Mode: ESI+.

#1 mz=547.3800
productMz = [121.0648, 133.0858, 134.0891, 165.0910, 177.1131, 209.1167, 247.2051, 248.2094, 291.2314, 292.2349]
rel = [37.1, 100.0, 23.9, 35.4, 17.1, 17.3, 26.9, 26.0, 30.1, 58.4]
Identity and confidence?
Small ions: 133.0858 C6H13O3+, 121.0648 C8H9O+. Possible markers: 133.0858 (polyethylene glycol unit). No confident formula. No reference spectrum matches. It comes off at 15.2 min.

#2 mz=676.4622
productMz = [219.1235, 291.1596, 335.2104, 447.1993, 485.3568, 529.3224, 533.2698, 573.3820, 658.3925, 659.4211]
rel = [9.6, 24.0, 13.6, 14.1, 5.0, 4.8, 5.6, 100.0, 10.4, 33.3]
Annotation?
The ion is C35H66NO11+. This scan alone may not settle the call. It comes off at 15.9 min.

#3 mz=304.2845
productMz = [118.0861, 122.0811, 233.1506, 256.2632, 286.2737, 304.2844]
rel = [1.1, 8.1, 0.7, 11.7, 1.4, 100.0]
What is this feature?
Precursor loses H2O to 286.2737. [M+H]+ of C17H37NO3; a weak lead is N,N-bis(2-hydroxyethyl)tridecan-1-amine oxide, CCCCCCCCCCCCC[N+]([O-])(CCO)CCO or something close to it. (p = 0.52). It comes off at 15.0 min.
Structure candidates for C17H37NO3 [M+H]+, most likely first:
N,N-bis(2-hydroxyethyl)tridecan-1-amine oxide, CCCCCCCCCCCCC[N+]([O-])(CCO)CCO, p=0.39
something else, p=0.61

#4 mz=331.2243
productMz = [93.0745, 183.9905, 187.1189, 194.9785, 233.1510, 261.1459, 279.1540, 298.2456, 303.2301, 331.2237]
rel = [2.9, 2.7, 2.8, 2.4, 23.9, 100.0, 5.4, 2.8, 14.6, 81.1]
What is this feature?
Precursor loses CO to 303.2301. Candidate ion formulas, none certain: C19H32NaO3+ 0.11. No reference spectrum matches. It comes off at 15.2 min.

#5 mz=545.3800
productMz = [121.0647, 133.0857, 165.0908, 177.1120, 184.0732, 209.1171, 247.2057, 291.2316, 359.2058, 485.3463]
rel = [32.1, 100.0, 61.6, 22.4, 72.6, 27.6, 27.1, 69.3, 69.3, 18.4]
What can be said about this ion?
Small ions: 133.0857 C6H13O3+, 121.0647 C8H9O+. Possible markers: 133.0857 (polyethylene glycol unit). No confident formula. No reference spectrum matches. It comes off at 15.8 min.

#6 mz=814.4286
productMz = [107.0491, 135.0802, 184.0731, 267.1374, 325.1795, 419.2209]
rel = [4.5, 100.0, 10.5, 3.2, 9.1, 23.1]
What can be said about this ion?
[M+NH4]+ of C51H56O8, probably CC(C)(c1ccc(O)cc1)c1ccc(OCC(O)COc2ccc(C(C)(C)c3ccc(OCC(O)COc4ccc(C(C)(C)c5ccc(O)cc5)cc4)cc3)cc2)cc1. Likely class: Benzene and substituted derivatives. (p = 0.72). It comes off at 15.2 min.
Structure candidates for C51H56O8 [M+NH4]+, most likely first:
CC(C)(c1ccc(O)cc1)c1ccc(OCC(O)COc2ccc(C(C)(C)c3ccc(OCC(O)COc4ccc(C(C)(C)c5ccc(O)cc5)cc4)cc3)cc2)cc1, p=0.72
something else, p=0.28

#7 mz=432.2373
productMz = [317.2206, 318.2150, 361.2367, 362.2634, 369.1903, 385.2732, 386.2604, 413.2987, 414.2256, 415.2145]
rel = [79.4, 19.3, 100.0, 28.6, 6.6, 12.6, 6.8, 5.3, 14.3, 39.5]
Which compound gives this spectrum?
Best ion formula, uncertain: C24H34NO6+. It comes off at 14.9 min.

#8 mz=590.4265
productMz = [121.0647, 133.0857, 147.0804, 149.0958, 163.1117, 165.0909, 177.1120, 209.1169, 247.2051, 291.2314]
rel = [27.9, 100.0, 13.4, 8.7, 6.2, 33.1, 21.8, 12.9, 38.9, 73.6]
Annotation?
[M+NH4]+ of C31H56O9; a weak lead is CCCCCCCCCc1ccc(OCCOCCOCCOCCOCCOCCOCCOCCO)cc1 or something close to it. (p = 0.52). It comes off at 15.6 min.
Structure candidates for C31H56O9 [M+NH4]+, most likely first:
CCCCCCCCCc1ccc(OCCOCCOCCOCCOCCOCCOCCOCCO)cc1, p=0.26
CCCCCCC(C)(C)c1ccc(OCCOCCOCCOCCOCCOCCOCCOCCO)cc1, p=0.06
CCC(C)CCC(CC)c1ccc(OCCOCCOCCOCCOCCOCCOCCOCCO)cc1, p=0.04
CCCCC(CCCC)c1ccc(OCCOCCOCCOCCOCCOCCOCCOCCO)cc1, p=0.04
CCCCCC(C)(CC)c1ccc(OCCOCCOCCOCCOCCOCCOCCOCCO)cc1, p=0.03
something else, p=0.57

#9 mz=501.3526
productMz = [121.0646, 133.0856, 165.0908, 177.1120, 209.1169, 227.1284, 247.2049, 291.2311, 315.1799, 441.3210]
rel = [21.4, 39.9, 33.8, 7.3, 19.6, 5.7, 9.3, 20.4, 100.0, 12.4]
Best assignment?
Small ions: 133.0856 C6H13O3+, 121.0646 C8H9O+. Possible markers: 133.0856 (polyethylene glycol unit). Candidate ion formulas, none certain: C26H49N2O7+ 0.48. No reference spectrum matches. It comes off at 15.1 min.

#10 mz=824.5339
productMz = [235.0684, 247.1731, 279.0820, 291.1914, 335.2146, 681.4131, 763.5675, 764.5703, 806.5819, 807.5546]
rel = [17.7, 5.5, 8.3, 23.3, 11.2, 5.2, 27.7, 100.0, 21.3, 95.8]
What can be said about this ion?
The ion is C41H78NO15+. This scan alone may not settle the call. Much of the strong signal is not assigned to this ion. It comes off at 15.0 min.

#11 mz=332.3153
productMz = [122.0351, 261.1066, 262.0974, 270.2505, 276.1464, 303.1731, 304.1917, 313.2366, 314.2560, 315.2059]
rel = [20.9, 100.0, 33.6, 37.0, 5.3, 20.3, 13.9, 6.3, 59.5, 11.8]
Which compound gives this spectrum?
Best ion formula, uncertain: C19H42NO3+. Much of the strong signal is not assigned to this ion. It comes off at 15.1 min.

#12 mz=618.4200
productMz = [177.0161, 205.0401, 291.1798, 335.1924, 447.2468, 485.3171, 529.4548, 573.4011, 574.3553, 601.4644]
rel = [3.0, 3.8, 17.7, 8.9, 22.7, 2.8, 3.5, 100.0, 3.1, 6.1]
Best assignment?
Best ion formula, uncertain: C32H60NO10+. This scan alone may not settle the call. (p = 0.79). It comes off at 15.8 min.

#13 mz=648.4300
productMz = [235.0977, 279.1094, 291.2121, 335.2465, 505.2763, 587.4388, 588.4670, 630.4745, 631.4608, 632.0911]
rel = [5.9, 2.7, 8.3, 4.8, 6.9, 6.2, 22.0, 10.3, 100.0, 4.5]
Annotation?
The ion is C33H62NO11+. This scan alone may not settle the call. Much of the strong signal is not assigned to this ion. It comes off at 15.9 min.

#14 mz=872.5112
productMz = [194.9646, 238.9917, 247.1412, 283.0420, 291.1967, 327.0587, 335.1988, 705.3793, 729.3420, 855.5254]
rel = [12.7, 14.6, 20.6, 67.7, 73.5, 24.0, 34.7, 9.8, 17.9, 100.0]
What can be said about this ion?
Best ion formula, uncertain: C48H74NO13+. This scan alone may not settle the call. It comes off at 15.7 min.

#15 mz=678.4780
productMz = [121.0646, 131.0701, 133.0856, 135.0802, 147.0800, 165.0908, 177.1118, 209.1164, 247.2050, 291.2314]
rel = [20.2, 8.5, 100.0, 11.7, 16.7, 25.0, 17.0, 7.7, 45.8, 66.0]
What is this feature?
[M+NH4]+ of C35H64O11; a weak lead is CCCCCCCCCc1ccc(OCCOCCOCCOCCOCCOCCOCCOCCOCCOCCO)cc1 or something close to it. Likely class: Phenol ethers. (p = 0.53). It comes off at 15.3 min.
Structure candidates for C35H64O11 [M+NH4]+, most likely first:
CCCCCCCCCc1ccc(OCCOCCOCCOCCOCCOCCOCCOCCOCCOCCO)cc1, p=0.34
CC(C)CC(C)CC(C)c1ccc(OCCOCCOCCOCCOCCOCCOCCOCCOCCOCCO)cc1, p=0.06
CCC(C)CCC(CC)c1ccc(OCCOCCOCCOCCOCCOCCOCCOCCOCCOCCO)cc1, p=0.06
CCCCCCC(C)(C)c1ccc(OCCOCCOCCOCCOCCOCCOCCOCCOCCOCCO)cc1, p=0.04
CC(C)CCCCCCc1ccc(OCCOCCOCCOCCOCCOCCOCCOCCOCCOCCO)cc1, p=0.03
something else, p=0.47

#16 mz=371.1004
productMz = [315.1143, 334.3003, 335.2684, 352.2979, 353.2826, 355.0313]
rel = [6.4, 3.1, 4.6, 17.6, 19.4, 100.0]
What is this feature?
Likely siloxane background ion. This scan alone may not settle the call. (p = 0.93). It comes off at 15.4 min.

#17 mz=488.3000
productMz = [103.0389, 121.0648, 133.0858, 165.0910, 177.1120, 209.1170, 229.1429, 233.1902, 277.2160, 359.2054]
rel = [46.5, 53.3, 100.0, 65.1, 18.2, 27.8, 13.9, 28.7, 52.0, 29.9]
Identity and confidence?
Small ions: 133.0858 C6H13O3+, 121.0648 C8H9O+, 103.0389 C4H7O3+. Possible markers: 133.0858 (polyethylene glycol unit). Candidate ion formulas, none certain: C28H42NO6+ 0.82. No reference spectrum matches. It comes off at 14.9 min.

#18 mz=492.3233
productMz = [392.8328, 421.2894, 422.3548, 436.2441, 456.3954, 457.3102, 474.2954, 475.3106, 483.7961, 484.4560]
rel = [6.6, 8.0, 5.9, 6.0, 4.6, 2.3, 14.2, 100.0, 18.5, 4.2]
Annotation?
Best ion formula, uncertain: C28H47NO4P+. Another ion of the same compound would help confirm this. Much of the strong signal is not assigned to this ion. It comes off at 15.9 min.

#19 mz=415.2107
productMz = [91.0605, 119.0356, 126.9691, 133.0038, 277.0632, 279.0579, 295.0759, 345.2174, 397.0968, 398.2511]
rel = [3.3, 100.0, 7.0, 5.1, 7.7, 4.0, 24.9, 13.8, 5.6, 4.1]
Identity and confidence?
Best ion formula, uncertain: C24H31O6+. Another ion of the same compound would help confirm this. Much of the strong signal is not assigned to this ion. It comes off at 15.7 min.

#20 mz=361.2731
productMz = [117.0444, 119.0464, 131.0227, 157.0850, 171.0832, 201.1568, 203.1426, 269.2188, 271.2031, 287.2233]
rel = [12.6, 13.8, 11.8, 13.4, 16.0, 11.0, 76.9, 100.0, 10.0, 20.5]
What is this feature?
Best ion formula, uncertain: C23H37O3+. Much of the strong signal is not assigned to this ion. It comes off at 15.7 min.

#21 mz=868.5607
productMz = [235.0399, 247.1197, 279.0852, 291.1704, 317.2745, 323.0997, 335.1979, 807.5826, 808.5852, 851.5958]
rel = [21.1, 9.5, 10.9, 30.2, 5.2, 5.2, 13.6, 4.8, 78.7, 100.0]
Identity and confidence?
The ion is C43H82NO16+. This scan alone may not settle the call. It comes off at 14.9 min.

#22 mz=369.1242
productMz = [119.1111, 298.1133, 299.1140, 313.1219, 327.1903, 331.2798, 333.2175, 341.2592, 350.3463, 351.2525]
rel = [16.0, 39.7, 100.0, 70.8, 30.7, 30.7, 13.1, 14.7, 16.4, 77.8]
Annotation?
The ion is C21H22O4P+. This scan alone may not settle the call. Much of the strong signal is not assigned to this ion. It comes off at 15.7 min.

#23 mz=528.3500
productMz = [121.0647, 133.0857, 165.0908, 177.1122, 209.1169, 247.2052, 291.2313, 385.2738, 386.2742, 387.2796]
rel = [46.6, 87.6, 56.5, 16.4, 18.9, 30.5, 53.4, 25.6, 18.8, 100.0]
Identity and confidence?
Small ions: 133.0857 C6H13O3+, 121.0647 C8H9O+. Possible markers: 133.0857 (polyethylene glycol unit). Candidate ion formulas, none certain: C32H50NO3S+ 0.35. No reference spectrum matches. It comes off at 15.3 min.

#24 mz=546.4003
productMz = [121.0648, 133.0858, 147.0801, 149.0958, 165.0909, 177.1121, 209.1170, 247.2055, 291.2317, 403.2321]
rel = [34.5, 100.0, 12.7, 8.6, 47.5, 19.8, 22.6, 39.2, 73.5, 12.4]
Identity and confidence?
[M+NH4]+ of C29H52O8; a weak lead is CCCCCCCCCc1ccc(OCCOCCOCCOCCOCCOCCOCCO)cc1 or something close to it. (p = 0.51). It comes off at 15.8 min.
Structure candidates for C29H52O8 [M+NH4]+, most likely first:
CCCCCCCCCc1ccc(OCCOCCOCCOCCOCCOCCOCCO)cc1, p=0.17
CCCCCCC(C)(C)c1ccc(OCCOCCOCCOCCOCCOCCOCCO)cc1, p=0.17
something else, p=0.66

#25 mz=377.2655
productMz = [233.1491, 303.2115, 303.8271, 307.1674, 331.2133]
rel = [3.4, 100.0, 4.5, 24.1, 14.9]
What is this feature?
Best ion formula, uncertain: C21H38NaO4+. This scan alone may not settle the call. Much of the strong signal is not assigned to this ion. It comes off at 15.0 min.

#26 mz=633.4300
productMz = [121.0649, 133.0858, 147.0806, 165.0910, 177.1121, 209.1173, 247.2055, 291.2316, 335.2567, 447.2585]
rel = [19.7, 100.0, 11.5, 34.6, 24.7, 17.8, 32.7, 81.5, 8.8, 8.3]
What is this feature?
Best ion formula, uncertain: C32H61N2O10+. (p = 0.57). It comes off at 15.5 min.
Structure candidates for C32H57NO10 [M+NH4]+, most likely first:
CCCCCCCCCc1ccc(OCCOCCOCCOCCOCCOCCOCCOCCOC(N)=O)cc1 (in silico), p=0.18
something else, p=0.82

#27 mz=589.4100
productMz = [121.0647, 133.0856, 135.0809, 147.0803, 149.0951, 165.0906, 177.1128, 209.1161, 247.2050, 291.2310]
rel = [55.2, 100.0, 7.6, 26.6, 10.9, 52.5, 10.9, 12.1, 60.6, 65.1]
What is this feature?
Small ions: 135.0809 C9H11O+, 133.0856 C6H13O3+, 121.0647 C8H9O+. Possible markers: 133.0856 (polyethylene glycol unit). No confident formula. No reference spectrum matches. It comes off at 15.6 min.

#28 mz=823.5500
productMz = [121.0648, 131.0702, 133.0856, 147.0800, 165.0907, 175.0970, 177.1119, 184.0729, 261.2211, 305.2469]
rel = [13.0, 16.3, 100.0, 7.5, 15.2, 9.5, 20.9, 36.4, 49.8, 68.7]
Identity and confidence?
Small ions: 133.0856 C6H13O3+, 131.0702 C6H11O3+, 121.0648 C8H9O+. Possible markers: 133.0856 (polyethylene glycol unit). No confident formula. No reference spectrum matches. It comes off at 15.0 min.

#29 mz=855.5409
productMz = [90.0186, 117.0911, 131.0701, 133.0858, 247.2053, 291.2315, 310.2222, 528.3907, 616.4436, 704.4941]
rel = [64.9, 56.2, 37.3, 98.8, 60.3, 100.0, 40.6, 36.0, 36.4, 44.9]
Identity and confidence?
Small ions: 133.0858 C6H13O3+, 131.0701 C6H11O3+, 117.0911 C6H13O2+. Possible markers: 133.0858 (polyethylene glycol unit). No confident formula. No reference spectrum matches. It comes off at 15.8 min.

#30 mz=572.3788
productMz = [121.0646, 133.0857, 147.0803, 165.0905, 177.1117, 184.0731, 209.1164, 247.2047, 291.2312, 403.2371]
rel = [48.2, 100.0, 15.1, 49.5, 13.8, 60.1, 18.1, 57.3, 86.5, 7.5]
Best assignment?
Small ions: 133.0857 C6H13O3+, 121.0646 C8H9O+. Possible markers: 133.0857 (polyethylene glycol unit). No confident formula. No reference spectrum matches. It comes off at 15.0 min.

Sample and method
Source: Homo sapiens
Mass spectrometer: LTQ Orbitrap Velos
Preparation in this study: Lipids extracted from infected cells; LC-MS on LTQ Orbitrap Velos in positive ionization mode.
Run details: method: lipidomics, positive ionization, LTQ Orbitrap Velos; time: 24 h post-infection; strain: 2B4; dose: MOI 5; material: cells; treatment: icSARS-CoV delta ORF6 mutant infection
Study: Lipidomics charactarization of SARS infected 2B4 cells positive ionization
